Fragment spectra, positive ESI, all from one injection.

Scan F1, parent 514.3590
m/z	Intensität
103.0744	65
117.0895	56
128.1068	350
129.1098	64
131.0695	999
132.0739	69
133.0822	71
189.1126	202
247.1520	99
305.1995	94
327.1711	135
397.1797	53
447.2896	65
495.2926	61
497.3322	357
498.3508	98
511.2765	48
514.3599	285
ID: Tentative composition C24H52NO10+. A better scan would help confirm this. tR 4.4 min.
Annotated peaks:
- 103.0744: C5H11O2+
- 131.0695: C6H11O3+
- 189.1126: C9H17O4+
- 247.1520: C12H23O5+
- 497.3322: C24H49O10+ (NH3 lost)
- 514.3599: C24H52NO10+ precursor

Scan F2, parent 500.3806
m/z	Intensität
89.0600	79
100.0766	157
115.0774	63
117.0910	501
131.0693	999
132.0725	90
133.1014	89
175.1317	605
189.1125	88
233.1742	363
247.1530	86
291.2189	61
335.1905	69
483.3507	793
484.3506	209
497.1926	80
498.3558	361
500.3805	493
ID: [M+NH4]+ of C24H50O9; a weak lead is PPG (8), CC(O)COC(C)COC(C)COC(C)COC(C)COC(C)COC(C)COC(C)CO or something close to it. tR 4.4 min.
Possible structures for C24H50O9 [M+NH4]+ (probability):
- 0.43 PPG (8), CC(O)COC(C)COC(C)COC(C)COC(C)COC(C)COC(C)COC(C)CO
- 0.57 something else
Annotated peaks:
- 89.0600: C4H9O2+
- 117.0910: C6H13O2+
- 131.0693: C6H11O3+
- 133.1014: C10H13+
- 175.1317: C9H19O3+
- 189.1125: C9H17O4+
- 233.1742: C12H25O4+
- 247.1530: C12H23O5+
- 483.3507: C24H51O9+ (NH3 lost)
- 500.3805: C24H54NO9+ precursor

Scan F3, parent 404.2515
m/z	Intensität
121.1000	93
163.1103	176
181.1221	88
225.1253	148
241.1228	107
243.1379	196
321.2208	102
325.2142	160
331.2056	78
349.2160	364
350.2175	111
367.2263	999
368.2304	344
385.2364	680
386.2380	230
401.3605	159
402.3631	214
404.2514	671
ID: [M+H]+ of C24H34O5; probably Dehydrocholic acid, CC(CCC(=O)O)C1CCC2C3C(=O)CC4CC(=O)CCC4(C)C3CC(=O)C12C or a near isomer. Likely class: Steroids and steroid derivatives. What was isolated is the M+1 isotope of that ion. tR 4.4 min.

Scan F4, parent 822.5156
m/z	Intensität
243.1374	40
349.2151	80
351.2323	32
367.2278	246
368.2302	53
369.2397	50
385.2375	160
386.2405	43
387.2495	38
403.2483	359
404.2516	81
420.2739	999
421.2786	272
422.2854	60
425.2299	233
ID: [2M+NH4]+ of C24H34O5; a weak lead is Dehydrocholic acid, CC(CCC(=O)O)C1CCC2C3C(=O)CC4CC(=O)CCC4(C)C3CC(=O)C12C or something close to it. Another ion of the same compound would help confirm this. tR 4.4 min.
Annotated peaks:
- 243.1374: C16H19O2+
- 349.2151: C24H29O2+
- 367.2278: C24H31O3+
- 369.2397: C24H33O3+
- 385.2375: C24H33O4+
- 403.2483: C24H35O5+
- 420.2739: C24H38NO5+
- 422.2854: C31H36N+
- 425.2299: C26H33O5+

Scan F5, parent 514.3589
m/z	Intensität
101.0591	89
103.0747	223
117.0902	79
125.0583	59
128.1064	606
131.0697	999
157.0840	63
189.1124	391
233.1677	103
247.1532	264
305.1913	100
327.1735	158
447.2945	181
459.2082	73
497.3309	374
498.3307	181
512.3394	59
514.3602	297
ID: Tentative composition C24H52NO10+. A better scan would help confirm this. tR 4.4 min.
Annotated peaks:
- 101.0591: C5H9O2+
- 103.0747: C5H11O2+
- 117.0902: C6H13O2+
- 131.0697: C6H11O3+
- 189.1124: C9H17O4+
- 247.1532: C12H23O5+
- 447.2945: C23H43O8+ (CH9NO2 lost)
- 497.3309: C24H49O10+ (NH3 lost)
- 514.3602: C24H52NO10+ precursor

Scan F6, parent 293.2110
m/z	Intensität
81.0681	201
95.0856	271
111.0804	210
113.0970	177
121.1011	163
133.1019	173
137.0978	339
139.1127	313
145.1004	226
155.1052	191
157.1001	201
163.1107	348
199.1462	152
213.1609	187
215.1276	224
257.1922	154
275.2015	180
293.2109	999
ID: Ion formula C18H29O3+; adduct and structure open. A better scan would help confirm this. tR 4.4 min.

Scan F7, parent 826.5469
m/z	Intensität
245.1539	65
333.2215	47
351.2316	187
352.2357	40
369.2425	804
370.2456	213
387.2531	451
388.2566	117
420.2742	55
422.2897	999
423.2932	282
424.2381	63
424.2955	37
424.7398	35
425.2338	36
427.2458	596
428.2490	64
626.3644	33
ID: [2M+NH4]+ of C24H36O5; a weak lead is 3a-7,12-diketo-cholanic-acid, CC(CCC(=O)O)C1CCC2C3C(=O)CC4CC(O)CCC4(C)C3CC(=O)C12C or something close to it. Likely class: Steroids and steroid derivatives. Another ion of the same compound would help confirm this. tR 4.5 min.
Annotated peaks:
- 245.1539: C16H21O2+
- 333.2215: C24H29O+
- 351.2316: C24H31O2+
- 369.2425: C24H33O3+
- 387.2531: C24H35O4+
- 420.2742: C24H38NO5+
- 422.2897: C24H40NO5+
- 427.2458: C26H35O5+

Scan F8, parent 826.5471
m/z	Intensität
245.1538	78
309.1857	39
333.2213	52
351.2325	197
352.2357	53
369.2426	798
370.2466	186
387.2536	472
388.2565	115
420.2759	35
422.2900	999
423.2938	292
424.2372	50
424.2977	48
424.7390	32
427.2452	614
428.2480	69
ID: [2M+NH4]+ of C24H36O5; a weak lead is 3a-7,12-diketo-cholanic-acid, CC(CCC(=O)O)C1CCC2C3C(=O)CC4CC(O)CCC4(C)C3CC(=O)C12C or something close to it. Likely class: Steroids and steroid derivatives. Another ion of the same compound would help confirm this. tR 4.5 min.
Annotated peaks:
- 245.1538: C16H21O2+
- 333.2213: C24H29O+
- 351.2325: C24H31O2+
- 369.2426: C24H33O3+
- 387.2536: C24H35O4+
- 422.2900: C24H40NO5+
- 427.2452: C26H35O5+

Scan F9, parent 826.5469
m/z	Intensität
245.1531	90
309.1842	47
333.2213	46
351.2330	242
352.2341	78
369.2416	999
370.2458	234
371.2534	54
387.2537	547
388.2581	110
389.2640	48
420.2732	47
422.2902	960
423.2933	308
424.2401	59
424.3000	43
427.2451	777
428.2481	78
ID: Tentative composition C48H76NO10+. Another ion of the same compound would help confirm this. tR 4.5 min.
Annotated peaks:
- 245.1531: C16H21O2+
- 309.1842: C21H25O2+
- 333.2213: C24H29O+
- 351.2330: C24H31O2+
- 369.2416: C24H33O3+
- 387.2537: C24H35O4+
- 420.2732: C24H38NO5+
- 422.2902: C24H40NO5+
- 424.3000: C31H38N+
- 427.2451: C26H35O5+

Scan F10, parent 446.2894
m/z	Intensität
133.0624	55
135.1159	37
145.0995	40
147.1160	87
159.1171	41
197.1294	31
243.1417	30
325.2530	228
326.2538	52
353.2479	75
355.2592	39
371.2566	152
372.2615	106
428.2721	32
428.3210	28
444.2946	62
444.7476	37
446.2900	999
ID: Tentative composition C26H40NO5+. tR 4.5 min.

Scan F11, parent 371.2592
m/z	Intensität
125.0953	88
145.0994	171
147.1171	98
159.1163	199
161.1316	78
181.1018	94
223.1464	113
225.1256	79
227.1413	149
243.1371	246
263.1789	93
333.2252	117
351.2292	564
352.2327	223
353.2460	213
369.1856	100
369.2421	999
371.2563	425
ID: Tentative composition C24H35O3+. A better scan would help confirm this. tR 4.5 min.

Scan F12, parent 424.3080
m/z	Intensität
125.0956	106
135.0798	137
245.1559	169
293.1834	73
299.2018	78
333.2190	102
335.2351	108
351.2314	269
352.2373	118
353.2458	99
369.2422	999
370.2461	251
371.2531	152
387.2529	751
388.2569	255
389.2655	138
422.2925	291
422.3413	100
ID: Tentative composition C24H42NO5+. A better scan would help confirm this. Much of the strong signal is not assigned to this ion. tR 4.5 min.

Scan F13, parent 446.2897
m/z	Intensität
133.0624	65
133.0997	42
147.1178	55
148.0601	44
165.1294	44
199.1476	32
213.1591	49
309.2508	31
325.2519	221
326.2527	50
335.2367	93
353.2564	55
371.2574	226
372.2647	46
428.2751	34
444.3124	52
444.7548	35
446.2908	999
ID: Tentative composition C26H40NO5+. tR 4.5 min.
Annotated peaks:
- 148.0601: C5H10NO4+
- 199.1476: C15H19+
- 325.2519: C23H33O+
- 335.2367: C24H31O+
- 353.2564: C20H35NO4+•
- 371.2574: C24H35O3+ (C2H5NO2 lost)
- 372.2647: C24H36O3+•
- 446.2908: C26H40NO5+ precursor

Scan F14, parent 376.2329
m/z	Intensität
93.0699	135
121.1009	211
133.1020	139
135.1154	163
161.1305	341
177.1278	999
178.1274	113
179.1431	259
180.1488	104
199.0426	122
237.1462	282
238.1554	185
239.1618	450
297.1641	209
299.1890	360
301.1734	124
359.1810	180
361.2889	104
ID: Ion formula C18H34NO7+; adduct and structure open. A better scan would help confirm this. tR 4.5 min.

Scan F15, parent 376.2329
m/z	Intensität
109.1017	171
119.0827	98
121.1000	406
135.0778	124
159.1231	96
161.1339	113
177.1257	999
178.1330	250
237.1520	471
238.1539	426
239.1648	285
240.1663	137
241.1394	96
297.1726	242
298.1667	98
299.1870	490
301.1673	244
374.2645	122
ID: Ion formula C18H34NO7+; adduct and structure open. A better scan would help confirm this. tR 4.6 min.

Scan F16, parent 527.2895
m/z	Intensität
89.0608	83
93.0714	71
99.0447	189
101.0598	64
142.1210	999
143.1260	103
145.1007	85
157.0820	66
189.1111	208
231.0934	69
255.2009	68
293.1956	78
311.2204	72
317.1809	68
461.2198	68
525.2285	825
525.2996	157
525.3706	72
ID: Low-mass fragments fit 145.1007 C11H13+, 101.0598 C5H9O2+, 99.0447 C5H7O2+. Formula: undetermined. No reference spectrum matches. tR 4.6 min.

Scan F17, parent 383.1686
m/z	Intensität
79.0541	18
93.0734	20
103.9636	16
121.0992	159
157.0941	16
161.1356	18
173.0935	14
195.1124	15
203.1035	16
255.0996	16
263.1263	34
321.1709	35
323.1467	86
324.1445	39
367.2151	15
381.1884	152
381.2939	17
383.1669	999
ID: Tentative composition C17H28NaO8+. A better scan would help confirm this. tR 4.6 min.
Annotated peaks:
- 79.0541: C6H7+
- 173.0935: C10H14NaO+
- 203.1035: C11H16NaO2+
- 323.1467: C15H24NaO6+ (C2H4O2 lost)
- 383.1669: C17H28NaO8+ precursor

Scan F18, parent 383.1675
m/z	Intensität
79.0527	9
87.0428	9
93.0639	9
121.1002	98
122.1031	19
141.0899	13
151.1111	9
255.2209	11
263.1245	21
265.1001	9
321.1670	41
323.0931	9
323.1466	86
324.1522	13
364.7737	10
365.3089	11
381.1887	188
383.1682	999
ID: C17H28NaO8+; most likely C17H28O8 as [M+Na]+. No structure assigned. Likely class: Carboxylic acids and derivatives. tR 4.6 min.
Possible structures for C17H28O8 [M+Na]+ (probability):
- 0.30 4,6,8-triacetyloxynonan-2-yl acetate, CC(=O)OC(C)CC(CC(CC(C)OC(C)=O)OC(C)=O)OC(C)=O
- 0.20 [5-acetyloxy-3,3-bis(2-acetyloxyethyl)pentyl] acetate, CC(=O)OCCC(CCOC(C)=O)(CCOC(C)=O)CCOC(C)=O
- 0.07 [(2R,3R,4R,5S)-3,4,5-triacetyloxynonan-2-yl] acetate, CCCCC(OC(C)=O)C(OC(C)=O)C(OC(C)=O)C(C)OC(C)=O
- 0.04 [(2S,3S,4R)-2,3,4-triacetyloxynonyl] acetate, CCCCCC(OC(C)=O)C(OC(C)=O)C(COC(C)=O)OC(C)=O
- 0.39 something else
Annotated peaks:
- 121.1002: C9H13+
- 141.0899: C8H13O2+
- 151.1111: C10H15O+
- 263.1245: C13H20NaO4+
- 321.1670: C16H26NaO5+ (CH2O3 lost)
- 323.1466: C15H24NaO6+ (C2H4O2 lost)
- 383.1682: C17H28NaO8+ precursor

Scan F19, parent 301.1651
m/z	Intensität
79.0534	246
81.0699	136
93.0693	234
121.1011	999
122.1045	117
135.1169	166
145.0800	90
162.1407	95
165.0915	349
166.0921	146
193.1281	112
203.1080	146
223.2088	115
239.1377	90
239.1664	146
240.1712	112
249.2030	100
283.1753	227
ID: Tentative composition C15H25O6+. tR 4.6 min.
Annotated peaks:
- 79.0534: C6H7+
- 81.0699: C6H9+
- 93.0693: C7H9+
- 121.1011: C9H13+
- 135.1169: C10H15+
- 165.0915: C10H13O2+

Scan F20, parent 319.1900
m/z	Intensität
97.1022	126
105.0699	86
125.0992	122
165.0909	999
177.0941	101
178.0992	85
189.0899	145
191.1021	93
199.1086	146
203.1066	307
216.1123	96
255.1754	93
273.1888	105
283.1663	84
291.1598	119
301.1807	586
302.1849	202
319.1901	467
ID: C19H27O4+; most likely C19H26O4 as [M+H]+. No structure assigned. tR 4.6 min.
Possible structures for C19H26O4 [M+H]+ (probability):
- 0.12 Cc1c(C)c2c(c(C)c1O)C=CC(C)(CCCC(C)C(=O)O)O2 (in silico)
- 0.88 something else
Annotated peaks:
- 105.0699: C8H9+
- 165.0909: C10H13O2+
- 189.0899: C12H13O2+
- 203.1066: C13H15O2+
- 255.1754: C18H23O+ (CH2O2 + H2O lost)
- 291.1598: C17H23O4+ (C2H4 lost)
- 301.1807: C19H25O3+ (H2O lost)
- 319.1901: C19H27O4+ precursor

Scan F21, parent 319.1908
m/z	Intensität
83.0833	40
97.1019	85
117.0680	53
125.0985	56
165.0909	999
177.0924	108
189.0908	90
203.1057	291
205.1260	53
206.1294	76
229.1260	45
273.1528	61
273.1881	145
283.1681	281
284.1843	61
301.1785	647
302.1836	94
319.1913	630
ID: C19H27O4+; most likely C19H26O4 as [M+H]+. No structure assigned. tR 4.6 min.
Possible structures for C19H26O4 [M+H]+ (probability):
- 0.11 Cc1c(C)c2c(c(C)c1O)C=CC(C)(CCCC(C)C(=O)O)O2 (in silico)
- 0.89 something else
Annotated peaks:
- 97.1019: C7H13+
- 165.0909: C10H13O2+
- 189.0908: C12H13O2+
- 203.1057: C13H15O2+
- 283.1681: C19H23O2+ (2 H2O lost)
- 301.1785: C19H25O3+ (H2O lost)
- 319.1913: C19H27O4+ precursor

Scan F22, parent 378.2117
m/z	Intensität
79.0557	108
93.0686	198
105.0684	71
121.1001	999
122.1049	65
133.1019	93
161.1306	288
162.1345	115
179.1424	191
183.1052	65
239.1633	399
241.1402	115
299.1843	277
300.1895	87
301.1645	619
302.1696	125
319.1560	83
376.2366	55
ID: Tentative composition C17H32NO8+. A better scan would help confirm this. tR 4.6 min.
Annotated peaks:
- 121.1001: C9H13+
- 133.1019: C10H13+
- 179.1424: C12H19O+
- 239.1633: C14H23O3+
- 299.1843: C16H27O5+ (CH5NO3 lost)
- 301.1645: C15H25O6+ (C2H7NO2 lost)

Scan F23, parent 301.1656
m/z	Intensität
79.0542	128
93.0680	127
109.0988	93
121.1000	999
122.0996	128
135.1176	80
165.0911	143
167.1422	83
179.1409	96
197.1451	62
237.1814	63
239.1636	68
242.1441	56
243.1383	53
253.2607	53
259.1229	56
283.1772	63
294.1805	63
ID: Tentative composition C15H25O6+. A better scan would help confirm this. tR 4.6 min.
Annotated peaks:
- 79.0542: C6H7+
- 121.1000: C9H13+
- 165.0911: C10H13O2+
- 167.1422: C11H19O+
- 239.1636: C14H23O3+ (CH2O3 lost)

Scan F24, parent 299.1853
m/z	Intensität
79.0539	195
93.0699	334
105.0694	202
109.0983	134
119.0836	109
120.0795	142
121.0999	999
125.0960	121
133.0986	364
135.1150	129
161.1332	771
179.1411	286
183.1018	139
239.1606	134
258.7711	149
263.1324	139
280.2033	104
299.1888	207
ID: Low-mass fragments fit 105.0694 C8H9+, 93.0699 C7H9+, 79.0539 C6H7+. Formula: undetermined. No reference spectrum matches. tR 4.6 min.

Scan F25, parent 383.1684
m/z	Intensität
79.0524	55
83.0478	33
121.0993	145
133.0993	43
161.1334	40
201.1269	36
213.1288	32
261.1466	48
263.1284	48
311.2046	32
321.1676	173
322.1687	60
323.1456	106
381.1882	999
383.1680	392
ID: C17H28NaO8+; most likely C17H28O8 as [M+Na]+. No structure assigned. tR 4.6 min.

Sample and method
Source: Homo sapiens
Instrument: maXis
Study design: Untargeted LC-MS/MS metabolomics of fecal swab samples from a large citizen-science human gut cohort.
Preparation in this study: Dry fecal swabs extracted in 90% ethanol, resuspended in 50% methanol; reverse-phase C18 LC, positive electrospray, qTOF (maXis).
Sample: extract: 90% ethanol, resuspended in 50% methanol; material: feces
Title: AmericanGut3K dataset
Keywords: Fecal
Repository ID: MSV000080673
